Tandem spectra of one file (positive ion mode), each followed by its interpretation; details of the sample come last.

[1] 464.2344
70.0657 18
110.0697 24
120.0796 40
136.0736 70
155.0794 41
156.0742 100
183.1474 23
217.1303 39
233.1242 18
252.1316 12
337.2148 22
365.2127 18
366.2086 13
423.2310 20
Small ions: 70.0657 C4H8N+. Often a marker: 70.0657 (proline immonium); isomers are possible. Eluted at 205 s.

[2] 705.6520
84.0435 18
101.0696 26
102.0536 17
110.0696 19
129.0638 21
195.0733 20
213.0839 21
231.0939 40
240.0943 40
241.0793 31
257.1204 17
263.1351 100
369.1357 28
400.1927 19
Small ions: 102.0536 C4H8NO2+, 101.0696 C4H9N2O+. Eluted at 201 s.

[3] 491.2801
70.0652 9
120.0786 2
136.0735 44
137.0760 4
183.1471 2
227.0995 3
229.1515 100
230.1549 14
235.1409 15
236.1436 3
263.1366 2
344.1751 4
C25H39N4O6+; most likely C25H38N4O6 as [M+H]+. No structure assigned. Much of the strong signal is not assigned to this ion. Eluted at 194 s.

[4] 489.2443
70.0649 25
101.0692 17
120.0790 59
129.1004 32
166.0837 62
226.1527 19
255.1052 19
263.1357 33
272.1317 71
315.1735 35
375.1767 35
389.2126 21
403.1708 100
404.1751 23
Small ions: 101.0692 C4H9N2O+, 70.0649 C4H8N+. Often a marker: 70.0649 (proline immonium); isomers are possible. Eluted at 204 s.

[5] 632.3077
102.0540 25 C4H8NO2+
132.1003 24
197.1259 42 C5H17N4O4+
215.1365 100
225.1211 26
226.1185 18 C10H16N3O3+
231.0952 15
241.0788 20
243.1316 82
259.0897 34
354.1626 22
355.1571 19 C14H27O10+
372.1725 33
436.2250 18
C27H46N5O12+; most likely C27H45N5O12 as [M+H]+. No structure assigned. A better scan would help confirm this. Eluted at 189 s.

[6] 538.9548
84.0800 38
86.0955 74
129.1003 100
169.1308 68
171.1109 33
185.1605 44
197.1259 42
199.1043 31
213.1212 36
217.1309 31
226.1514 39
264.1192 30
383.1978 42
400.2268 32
Small ions: 86.0955 C5H12N+, 84.0800 C5H10N+. Often a marker: 86.0955 (leucine or isoleucine immonium), 84.0800 (lysine or pipecolate immonium); isomers are possible. Eluted at 201 s.

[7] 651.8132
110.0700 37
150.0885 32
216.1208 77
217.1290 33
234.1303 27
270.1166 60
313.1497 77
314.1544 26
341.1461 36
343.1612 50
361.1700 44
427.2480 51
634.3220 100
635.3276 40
Not annotated. Eluted at 207 s.

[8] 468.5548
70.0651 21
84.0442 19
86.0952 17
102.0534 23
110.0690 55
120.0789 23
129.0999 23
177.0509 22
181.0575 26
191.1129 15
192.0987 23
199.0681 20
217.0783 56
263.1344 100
Small ions: 102.0534 C4H8NO2+, 86.0952 C5H12N+, 70.0651 C4H8N+. Often a marker: 86.0952 (leucine or isoleucine immonium), 70.0651 (proline immonium); isomers are possible. Eluted at 197 s.

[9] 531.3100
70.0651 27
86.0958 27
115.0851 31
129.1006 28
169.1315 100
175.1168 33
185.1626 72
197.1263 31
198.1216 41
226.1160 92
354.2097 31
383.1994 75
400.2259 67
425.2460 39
Small ions: 115.0851 C5H11N2O+, 86.0958 C5H12N+, 70.0651 C4H8N+. Often a marker: 86.0958 (leucine or isoleucine immonium), 70.0651 (proline immonium); isomers are possible. Eluted at 189 s.

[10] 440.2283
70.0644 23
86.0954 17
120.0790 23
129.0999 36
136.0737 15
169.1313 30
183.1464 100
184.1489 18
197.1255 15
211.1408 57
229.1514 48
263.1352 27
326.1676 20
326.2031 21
Small ions: 86.0954 C5H12N+, 70.0644 C4H8N+. Often a marker: 86.0954 (leucine or isoleucine immonium), 70.0644 (proline immonium); isomers are possible. Eluted at 201 s.

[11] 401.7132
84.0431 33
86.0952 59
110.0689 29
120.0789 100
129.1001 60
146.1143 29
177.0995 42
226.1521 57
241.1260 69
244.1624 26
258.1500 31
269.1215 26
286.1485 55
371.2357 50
Small ions: 86.0952 C5H12N+. Often a marker: 86.0952 (leucine or isoleucine immonium); isomers are possible. Eluted at 197 s.

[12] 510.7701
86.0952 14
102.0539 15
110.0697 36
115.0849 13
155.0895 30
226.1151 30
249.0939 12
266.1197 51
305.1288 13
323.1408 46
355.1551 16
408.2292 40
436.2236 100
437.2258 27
Small ions: 115.0849 C5H11N2O+, 102.0539 C4H8NO2+, 86.0952 C5H12N+. Eluted at 198 s.

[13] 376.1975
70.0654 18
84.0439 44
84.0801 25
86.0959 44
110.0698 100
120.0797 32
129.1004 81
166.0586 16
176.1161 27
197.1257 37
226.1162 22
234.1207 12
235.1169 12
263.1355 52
Small ions: 86.0959 C5H12N+, 84.0801 C5H10N+, 70.0654 C4H8N+. Often a marker: 86.0959 (leucine or isoleucine immonium), 84.0801 (lysine or pipecolate immonium), 70.0654 (proline immonium); isomers are possible. Eluted at 191 s.

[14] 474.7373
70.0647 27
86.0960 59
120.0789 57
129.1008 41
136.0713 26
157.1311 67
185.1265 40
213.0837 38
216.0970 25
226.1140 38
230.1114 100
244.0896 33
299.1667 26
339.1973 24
Small ions: 86.0960 C5H12N+, 70.0647 C4H8N+. Often a marker: 86.0960 (leucine or isoleucine immonium), 70.0647 (proline immonium); isomers are possible. Eluted at 206 s.

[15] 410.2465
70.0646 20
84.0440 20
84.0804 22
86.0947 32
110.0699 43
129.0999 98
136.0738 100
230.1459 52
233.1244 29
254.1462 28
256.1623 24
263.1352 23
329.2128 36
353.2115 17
Small ions: 86.0947 C5H12N+, 84.0804 C5H10N+, 70.0646 C4H8N+. Often a marker: 86.0947 (leucine or isoleucine immonium), 84.0804 (lysine or pipecolate immonium), 70.0646 (proline immonium); isomers are possible. Eluted at 200 s.

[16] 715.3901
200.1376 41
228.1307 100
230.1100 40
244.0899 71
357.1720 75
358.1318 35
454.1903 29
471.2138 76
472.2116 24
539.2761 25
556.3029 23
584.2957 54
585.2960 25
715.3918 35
Not annotated. Eluted at 206 s.

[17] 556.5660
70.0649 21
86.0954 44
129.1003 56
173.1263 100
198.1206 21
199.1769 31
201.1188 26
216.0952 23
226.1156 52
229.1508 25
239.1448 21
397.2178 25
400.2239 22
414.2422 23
Small ions: 86.0954 C5H12N+, 70.0649 C4H8N+. Often a marker: 86.0954 (leucine or isoleucine immonium), 70.0649 (proline immonium); isomers are possible. Eluted at 194 s.

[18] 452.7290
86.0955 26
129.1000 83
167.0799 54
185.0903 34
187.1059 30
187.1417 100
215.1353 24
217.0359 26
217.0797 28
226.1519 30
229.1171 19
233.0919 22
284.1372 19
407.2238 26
Small ions: 86.0955 C5H12N+. Often a marker: 86.0955 (leucine or isoleucine immonium); isomers are possible. Eluted at 203 s.

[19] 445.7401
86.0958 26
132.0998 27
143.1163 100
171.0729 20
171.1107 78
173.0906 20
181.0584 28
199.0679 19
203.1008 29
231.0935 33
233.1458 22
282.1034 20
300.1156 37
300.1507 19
Small ions: 86.0958 C5H12N+. Often a marker: 86.0958 (leucine or isoleucine immonium); isomers are possible. Eluted at 193 s.

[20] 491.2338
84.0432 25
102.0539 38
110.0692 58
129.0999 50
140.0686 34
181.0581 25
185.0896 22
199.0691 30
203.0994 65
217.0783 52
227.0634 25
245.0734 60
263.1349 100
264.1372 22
Small ions: 102.0539 C4H8NO2+. Eluted at 199 s.

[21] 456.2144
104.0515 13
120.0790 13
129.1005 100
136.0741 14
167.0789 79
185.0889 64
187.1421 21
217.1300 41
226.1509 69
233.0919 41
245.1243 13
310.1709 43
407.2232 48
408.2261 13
Unassigned. Eluted at 202 s.

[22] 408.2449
70.0650 11 C4H8N+
86.0961 100 C5H12N+
110.0697 16 C5H8N3+
120.0797 9
129.0995 10
136.0732 26
157.0943 10
165.0526 15 C4H9N2O5+
182.0787 22 C4H12N3O5+
199.1779 60
200.1798 7
227.1719 8
231.1210 16 C11H19O5+
295.1623 14 C15H23N2O4+
[M+H]+ of C21H33N3O5; a weak lead is Ile-Ile-Tyr, CCC(C)C(N)C(=O)NC(C(=O)NC(Cc1ccc(O)cc1)C(=O)O)C(C)CC or something close to it. Eluted at 190 s.
Ranked candidates for C21H33N3O5 [M+H]+: Ile-Ile-Tyr, CCC(C)C(N)C(=O)NC(C(=O)NC(Cc1ccc(O)cc1)C(=O)O)C(C)CC: 0.13; Ile-Leu-Tyr, CCC(C)C(N)C(=O)NC(CC(C)C)C(=O)NC(Cc1ccc(O)cc1)C(=O)O: 0.08; Leu-Leu-Tyr, CC(C)CC(N)C(=O)NC(CC(C)C)C(=O)NC(Cc1ccc(O)cc1)C(=O)O: 0.06; Leu-Ile-Tyr, CCC(C)C(NC(=O)C(N)CC(C)C)C(=O)NC(Cc1ccc(O)cc1)C(=O)O: 0.06; not listed: 0.67

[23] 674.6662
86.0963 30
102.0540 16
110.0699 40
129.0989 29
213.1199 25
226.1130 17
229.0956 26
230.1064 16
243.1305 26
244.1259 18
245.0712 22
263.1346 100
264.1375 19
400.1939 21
Small ions: 102.0540 C4H8NO2+, 86.0963 C5H12N+. Often a marker: 86.0963 (leucine or isoleucine immonium); isomers are possible. Eluted at 198 s.

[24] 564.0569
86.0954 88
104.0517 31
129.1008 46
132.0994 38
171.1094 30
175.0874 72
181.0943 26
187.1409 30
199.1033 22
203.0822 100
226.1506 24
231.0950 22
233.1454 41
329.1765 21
Small ions: 86.0954 C5H12N+. Often a marker: 86.0954 (leucine or isoleucine immonium); isomers are possible. Eluted at 202 s.

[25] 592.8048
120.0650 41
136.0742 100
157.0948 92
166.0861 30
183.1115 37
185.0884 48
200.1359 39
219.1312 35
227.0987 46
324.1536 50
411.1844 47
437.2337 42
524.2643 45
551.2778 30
Not annotated. Eluted at 193 s.

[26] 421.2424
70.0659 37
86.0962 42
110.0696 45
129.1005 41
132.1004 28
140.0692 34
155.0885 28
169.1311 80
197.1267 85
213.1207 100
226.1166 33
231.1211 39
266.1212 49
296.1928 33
Small ions: 86.0962 C5H12N+, 70.0659 C4H8N+. Often a marker: 86.0962 (leucine or isoleucine immonium), 70.0659 (proline immonium); isomers are possible. Eluted at 192 s.

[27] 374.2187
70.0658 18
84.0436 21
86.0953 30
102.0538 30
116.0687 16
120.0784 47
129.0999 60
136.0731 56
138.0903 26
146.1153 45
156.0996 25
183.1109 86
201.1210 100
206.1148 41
Small ions: 102.0538 C4H8NO2+, 86.0953 C5H12N+, 70.0658 C4H8N+. Often a marker: 86.0953 (leucine or isoleucine immonium), 70.0658 (proline immonium); isomers are possible. Eluted at 195 s.

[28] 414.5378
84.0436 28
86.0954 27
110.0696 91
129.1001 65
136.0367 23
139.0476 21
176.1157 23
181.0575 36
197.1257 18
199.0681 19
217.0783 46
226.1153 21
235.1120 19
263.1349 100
Small ions: 86.0954 C5H12N+. Often a marker: 86.0954 (leucine or isoleucine immonium); isomers are possible. Eluted at 197 s.

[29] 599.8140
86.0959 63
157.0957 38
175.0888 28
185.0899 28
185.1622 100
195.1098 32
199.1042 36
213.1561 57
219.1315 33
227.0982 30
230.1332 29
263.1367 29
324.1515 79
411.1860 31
Small ions: 86.0959 C5H12N+. Often a marker: 86.0959 (leucine or isoleucine immonium); isomers are possible. Eluted at 205 s.

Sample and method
Sample origin: Mus musculus
Mass spectrometer: impact
Preparation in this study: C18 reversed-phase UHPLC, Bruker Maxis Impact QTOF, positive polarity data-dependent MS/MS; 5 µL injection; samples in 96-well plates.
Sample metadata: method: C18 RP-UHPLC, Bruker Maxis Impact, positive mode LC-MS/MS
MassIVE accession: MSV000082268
